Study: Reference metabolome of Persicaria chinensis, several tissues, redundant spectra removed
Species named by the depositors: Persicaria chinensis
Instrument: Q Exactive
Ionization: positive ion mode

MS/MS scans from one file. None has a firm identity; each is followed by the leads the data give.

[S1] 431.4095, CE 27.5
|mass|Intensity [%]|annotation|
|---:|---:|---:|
|53.0395|6|C4H5+|
|55.0551|41|C4H7+|
|57.0707|22|C4H9+|
|67.0551|67|C5H7+|
|69.0706|48|C5H9+|
|71.0498|14|C4H7O+|
|71.0862|7|C5H11+|
|79.0549|21|C6H7+|
|81.0706|100|C6H9+|
|83.0863|41|C6H11+|
|85.0655|7|C5H9O+|
|85.1019|9|C6H13+|
|93.0705|20|C7H9+|
|95.0862|98|C7H11+|
|97.1017|40|C7H13+|
|105.0707|6|C8H9+|
|107.0863|7|C8H11+|
|109.1017|54|C8H13+|
|111.1172|22|C8H15+|
|121.1013|20|C9H13+|
|123.1170|24|C9H15+|
|125.1328|6|C9H17+|
|133.1008|5|C10H13+|
|135.1172|12|C10H15+|
|137.1325|9|C10H17+|
|159.0168|5||
|321.8916|5||
|359.3676|14|C26H47+|
|377.3775|35|C26H49O+|
Call: Ion formula probably C26H55O4+. Estimated probability 0.79.

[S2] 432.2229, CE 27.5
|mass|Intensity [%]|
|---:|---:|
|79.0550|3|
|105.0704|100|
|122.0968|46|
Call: Small ions: 122.0968 C8H12N+, 105.0704 C8H9+. No confident formula. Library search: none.

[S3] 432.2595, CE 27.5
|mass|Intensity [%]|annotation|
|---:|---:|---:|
|67.0552|35|C5H7+|
|81.0708|31|C6H9+|
|85.0291|41|C4H5O2+|
|93.0706|30|C7H9+|
|95.0863|34|C7H11+|
|97.0067|29||
|100.1121|33|C6H14N+|
|105.0705|45|C8H9+|
|107.0860|30|C8H11+|
|119.0861|36|C9H11+|
|121.0650|45|C8H9O+|
|127.1120|51|C8H15O+|
|133.1013|42|C10H13+|
|143.1068|100|C8H15O2+|
|151.1107|31||
|161.0963|75|C11H13O+|
|217.1593|62|C15H21O+|
|235.1697|78|C15H23O2+|
Call: Ion formula probably C21H38NO8+. Estimated probability 0.80.

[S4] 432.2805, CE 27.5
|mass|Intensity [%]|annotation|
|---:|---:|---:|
|87.0447|6|C4H7O2+|
|89.0604|100|C4H9O2+ from *CCOCCO|
|133.0861|56|C6H13O3+ from *CCOCCOCCO|
|177.1123|18|C8H17O4+ from *CCOCCOCCOCCO|
|221.1382|3||
|415.2536|9|C18H39O10+|
Call: Likely Nonaethylene glycol, OCCOCCOCCOCCOCCOCCOCCOCCOCCO (C18H38O10, [M+NH4]+). Estimated probability 0.88.
Structure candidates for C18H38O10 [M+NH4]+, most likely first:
- Nonaethylene glycol, OCCOCCOCCOCCOCCOCCOCCOCCOCCO (88%)
- none of these (12%)

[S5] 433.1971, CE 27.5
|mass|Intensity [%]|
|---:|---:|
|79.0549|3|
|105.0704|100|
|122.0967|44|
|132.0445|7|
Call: Candidate ion formulas, none certain: C22H29N2O7+ (83% of fragment height). Top candidate: [M+H]+ of C22H28N2O7. Assuming C22H29N2O7+: peaks explained: 132.0445 C8H6NO+, 122.0967 C8H12N+, 105.0704 C8H9+. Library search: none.

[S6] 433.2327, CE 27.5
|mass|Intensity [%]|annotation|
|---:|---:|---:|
|55.0550|1|C4H7+|
|57.0343|2|C3H5O+|
|57.0708|9|C4H9+|
|67.0551|2|C5H7+|
|69.0706|1|C5H9+|
|71.0863|7|C5H11+|
|81.0705|2|C6H9+|
|83.0863|2|C6H11+|
|85.1019|4|C6H13+|
|95.0856|3|C7H11+|
|97.1016|1|C7H13+|
|105.0704|1||
|109.1015|2|C8H13+|
|120.9663|12||
|123.1169|1||
|176.9919|2|C3H7NaO5P+|
|195.0030|10|C3H9NaO6P+|
|207.1845|1||
|239.2365|1||
|313.2738|24||
|314.2762|2||
|335.2556|2|C19H36NaO3+|
|353.2655|3||
|415.2214|11|C19H37NaO6P+|
|433.2325|100|precursor|
Call: Composition C19H39NaO7P+; not identified further. Estimated probability 1.00.

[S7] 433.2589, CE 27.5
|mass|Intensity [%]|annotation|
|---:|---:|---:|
|67.0550|55|C5H7+|
|79.0551|21|C6H7+|
|81.0705|43|C6H9+|
|83.0858|18|C6H11+|
|91.0548|24|C7H7+|
|93.0704|26|C7H9+|
|95.0860|45|C7H11+|
|119.0493|18|C8H7O+|
|119.0858|17|C9H11+|
|121.1014|17|C9H13+|
|137.0966|15|C9H13O+|
|147.0441|100|C9H7O2+|
|165.0555|23|C9H9O3+|
|228.7547|16||
|408.2010|20||
Call: Likely formula C25H36O6 ([M+H]+, ion C25H37O6+). Estimated probability 0.80.

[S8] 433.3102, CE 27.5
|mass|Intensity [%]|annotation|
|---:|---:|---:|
|55.0551|28|C4H7+|
|59.0500|72|C3H7O+|
|67.0551|16|C5H7+|
|69.0383|23||
|79.0551|18|C6H7+|
|81.0707|20|C6H9+|
|85.0655|100|C5H9O+|
|91.0548|47|C7H7+|
|93.0703|32|C7H9+|
|95.0862|25|C7H11+|
|105.0704|43|C8H9+|
|107.0861|21|C8H11+|
|109.0656|13|C7H9O+|
|109.1016|19|C8H13+|
|117.0701|21|C9H9+|
|119.0858|71|C9H11+|
|121.1015|28|C9H13+|
|123.0808|10|C8H11O+|
|125.0964|27|C8H13O+|
|129.0704|12|C10H9+|
|131.0858|20|C10H11+|
|133.1014|25|C10H13+|
|137.0964|17|C9H13O+|
|142.0777|16|C11H10+•|
|143.0854|24|C11H11+|
|145.1012|31|C11H13+|
|151.1119|26|C10H15O+|
|156.0939|11|C12H12+•|
|157.1013|28|C12H13+|
|159.1167|14|C12H15+|
|163.1122|11|C11H15O+|
|169.1014|11|C13H13+|
|171.1167|20|C13H15+|
|183.1176|12|C14H15+|
|195.1176|12|C15H15+|
|209.1332|13|C16H17+|
Call: Ion formula probably C30H41O2+. Estimated probability 0.81.
Structure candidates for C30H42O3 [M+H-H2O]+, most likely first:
- CC(C=CC=C(C)C=CC1=C(C)CC(O)CC1(C)C)=CC=CC=C(C)C=CC(=O)C(C)(C)O (6%)
- CC(C=CC=C(C)C=CC12OC1(C)CC(O)CC2(C)C)=CC=CC=C(C)C=CC=C(C)CO (in silico) (5%)
- none of these (89%)

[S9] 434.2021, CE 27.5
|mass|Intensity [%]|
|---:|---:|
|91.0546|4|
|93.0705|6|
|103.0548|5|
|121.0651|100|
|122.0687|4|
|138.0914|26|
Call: Small ions: 138.0914 C8H12NO+, 121.0651 C8H9O+. No confident formula. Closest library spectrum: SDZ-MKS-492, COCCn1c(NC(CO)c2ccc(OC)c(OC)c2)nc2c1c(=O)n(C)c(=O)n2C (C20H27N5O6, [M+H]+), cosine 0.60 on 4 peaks; too weak to name it.

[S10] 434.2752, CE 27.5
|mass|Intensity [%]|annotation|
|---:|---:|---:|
|55.0551|12|C4H7+|
|58.9959|17||
|67.0551|28|C5H7+|
|69.0707|11|C5H9+|
|71.0862|13|C5H11+|
|76.0223|63||
|79.0549|9|C6H7+|
|81.0707|18|C6H9+|
|84.0451|17||
|85.0293|10|C4H5O2+|
|89.0062|12||
|91.0549|8|C7H7+|
|93.0703|17|C7H9+|
|95.0862|23|C7H11+|
|99.0811|18|C6H11O+|
|105.0704|22|C8H9+|
|107.0861|19|C8H11+|
|109.1018|26|C8H13+|
|116.0166|12||
|119.0861|11|C9H11+|
|121.1017|10|C9H13+|
|127.1120|34|C8H15O+|
|133.1013|28|C10H13+|
|147.1172|9|C11H15+|
|149.1329|18|C11H17+|
|159.0839|100||
|162.0222|28||
|167.1434|26|C11H19O+|
|179.0486|43|C13H7O+|
|201.1640|10|C15H21+|
|202.1264|21||
|219.1754|19|C15H23O+|
|272.0646|15||
|287.1426|79||
|303.0490|22||
|359.1649|18||
Call: Ion formula probably C21H40NO8+. The call may need more than this one scan. Estimated probability 0.72.

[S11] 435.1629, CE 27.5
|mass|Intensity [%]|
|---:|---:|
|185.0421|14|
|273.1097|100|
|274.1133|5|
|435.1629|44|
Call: Neutral losses: C6H10O5 to 273.1097. No confident formula. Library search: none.

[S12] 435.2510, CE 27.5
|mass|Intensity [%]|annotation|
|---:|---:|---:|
|55.0552|10|C4H7+|
|57.0343|4||
|67.0550|22|C5H7+|
|69.0708|10|C5H9+|
|70.0660|4||
|79.0547|8|C6H7+|
|81.0706|21|C6H9+|
|83.0860|6|C6H11+|
|91.0549|6|C7H7+|
|93.0707|11|C7H9+|
|95.0860|18|C7H11+|
|98.9848|27|H4O4P+|
|105.0705|10|C8H9+|
|107.0860|4|C8H11+|
|109.0653|100|C7H9O+|
|109.1018|11|C8H13+|
|119.0862|8|C9H11+|
|121.0652|4||
|121.1016|5|C9H13+|
|125.0950|3||
|133.1015|8|C10H13+|
|143.0855|3||
|145.1017|7|C11H13+|
|151.0757|6|C9H11O2+|
|155.0107|7|C3H8O5P+|
|173.0217|5|C3H10O6P+|
|183.1169|4|C14H15+|
|184.0444|4||
|197.1319|5|C15H17+|
|201.1261|3||
|209.1334|3||
|245.2266|5|C18H29+|
|263.2380|6|C18H31O+|
|279.8195|4||
|337.2737|33|C21H37O3+|
|338.2776|4||
Call: Tentatively the lipid LPA 18:2 (C21H39O7P, [M+H]+). The call may need more than this one scan. Estimated probability 0.53.

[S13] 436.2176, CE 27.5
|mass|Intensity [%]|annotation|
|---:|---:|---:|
|91.0549|4|C7H7+|
|93.0705|6|C7H9+|
|103.0547|5|C8H7+|
|121.0651|100|C8H9O+|
|122.0684|5||
|137.0598|4|C8H9O2+|
|138.0914|30|C8H12NO+|
Call: Ion formula probably C19H34NO10+. Estimated probability 0.51.

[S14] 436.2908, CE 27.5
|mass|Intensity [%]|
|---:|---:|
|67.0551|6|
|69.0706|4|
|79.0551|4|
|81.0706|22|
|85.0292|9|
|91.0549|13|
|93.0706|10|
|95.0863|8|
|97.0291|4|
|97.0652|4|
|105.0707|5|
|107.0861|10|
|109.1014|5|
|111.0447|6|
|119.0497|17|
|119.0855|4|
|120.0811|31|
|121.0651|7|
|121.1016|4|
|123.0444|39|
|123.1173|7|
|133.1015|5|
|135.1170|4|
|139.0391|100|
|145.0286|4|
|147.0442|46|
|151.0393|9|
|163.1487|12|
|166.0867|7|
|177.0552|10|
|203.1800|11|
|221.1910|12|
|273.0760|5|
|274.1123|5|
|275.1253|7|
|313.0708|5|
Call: Small ions: 166.0867 C9H12NO2+, 163.1487 C12H19+, 139.0391 C7H7O3+, 123.1173 C9H15+, 123.0444 C7H7O2+, 121.0651 C8H9O+, 120.0811 C8H10N+, 111.0447 C6H7O2+, 109.1014 C8H13+, 107.0861 C8H11+. Possible markers: 120.0811 (phenylalanine immonium). No confident formula. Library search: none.

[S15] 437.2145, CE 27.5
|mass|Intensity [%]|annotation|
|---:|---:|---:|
|69.0910|3||
|72.0814|1||
|91.0548|1|C7H7+|
|105.0706|1|C8H9+|
|119.0496|3|C8H7O+|
|133.0648|1|C9H9O+|
|139.0388|2|C7H7O3+|
|147.0442|12|C9H7O2+|
|153.0179|1||
|165.0918|1||
|179.0706|1|C10H11O3+|
|181.0493|1||
|193.0862|2|C11H13O3+|
|203.0535|1|C6H12NaO6+|
|204.1023|5||
|211.0964|3|C11H15O4+|
|257.1514|17|C15H22NaO2+|
|258.1557|1||
|275.1613|10|C15H24NaO3+|
|276.1656|1||
|292.2034|1||
|437.2150|100|precursor|
Call: Ion formula probably C21H34NaO8+. Estimated probability 0.75.
Structure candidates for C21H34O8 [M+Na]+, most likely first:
- CC(=O)C(C)=C1CCC(C(C)=O)C(OC2OC(CO)C(O)C(O)C2O)CCC1C (11%)
- CC1=C2CC(C(C)(C)OC3OC(CO)C(O)C(O)C3O)C(O)CC(C)C2CC1=O (3%)
- none of these (86%)
